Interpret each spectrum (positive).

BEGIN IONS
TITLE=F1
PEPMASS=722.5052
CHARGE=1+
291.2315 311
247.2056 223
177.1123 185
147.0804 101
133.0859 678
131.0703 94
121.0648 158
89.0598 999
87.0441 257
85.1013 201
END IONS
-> Low-mass fragments fit 133.0859 C6H13O3+, 131.0703 C6H11O3+, 121.0648 C8H9O+, 89.0598 C4H9O2+, 87.0441 C4H7O2+, 85.1013 C6H13+. Eluted at 10.6 min.

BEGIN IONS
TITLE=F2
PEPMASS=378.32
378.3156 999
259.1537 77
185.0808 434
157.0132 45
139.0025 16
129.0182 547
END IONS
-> Low-mass fragments fit 157.0132 C6H5O5+, 129.0182 C5H5O4+. Eluted at 10.6 min.

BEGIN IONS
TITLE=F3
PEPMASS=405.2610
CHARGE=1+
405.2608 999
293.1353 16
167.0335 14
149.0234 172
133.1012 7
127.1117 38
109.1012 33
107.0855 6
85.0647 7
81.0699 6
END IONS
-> Low-mass fragments fit 127.1117 C8H15O+, 109.1012 C8H13+. Eluted at 10.4 min.

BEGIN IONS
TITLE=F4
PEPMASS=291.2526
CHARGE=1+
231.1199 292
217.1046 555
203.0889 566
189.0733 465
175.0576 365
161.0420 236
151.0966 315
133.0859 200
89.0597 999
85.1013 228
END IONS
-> Low-mass fragments fit 151.0966 C6H15O4+, 133.0859 C6H13O3+, 89.0597 C4H9O2+, 85.1013 C6H13+. Eluted at 10.4 min.

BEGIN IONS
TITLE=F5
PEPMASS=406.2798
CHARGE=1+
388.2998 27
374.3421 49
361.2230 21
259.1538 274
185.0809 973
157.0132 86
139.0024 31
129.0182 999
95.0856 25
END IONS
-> Low-mass fragments fit 157.0132 C6H5O5+, 129.0182 C5H5O4+. Eluted at 10.5 min.

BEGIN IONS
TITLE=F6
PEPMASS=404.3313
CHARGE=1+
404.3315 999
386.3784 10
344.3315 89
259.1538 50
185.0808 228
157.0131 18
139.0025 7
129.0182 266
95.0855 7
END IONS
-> Low-mass fragments fit 157.0131 C6H5O5+, 129.0182 C5H5O4+. Eluted at 10.5 min.

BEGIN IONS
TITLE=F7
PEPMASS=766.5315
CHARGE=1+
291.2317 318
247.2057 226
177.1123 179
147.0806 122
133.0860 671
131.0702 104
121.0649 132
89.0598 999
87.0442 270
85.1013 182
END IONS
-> Low-mass fragments fit 133.0860 C6H13O3+, 131.0702 C6H11O3+, 121.0649 C8H9O+, 89.0598 C4H9O2+, 87.0442 C4H7O2+, 85.1013 C6H13+. Eluted at 10.6 min.

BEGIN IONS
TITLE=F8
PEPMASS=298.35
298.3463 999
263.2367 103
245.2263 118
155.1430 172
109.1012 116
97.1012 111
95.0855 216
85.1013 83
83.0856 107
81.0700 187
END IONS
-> Low-mass fragments fit 97.1012 C7H13+, 95.0855 C7H11+, 85.1013 C6H13+, 83.0856 C6H11+, 81.0700 C6H9+. Eluted at 10.5 min.

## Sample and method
Source given for the study: environmental samples
Mass spectrometer: Q Exactive
Run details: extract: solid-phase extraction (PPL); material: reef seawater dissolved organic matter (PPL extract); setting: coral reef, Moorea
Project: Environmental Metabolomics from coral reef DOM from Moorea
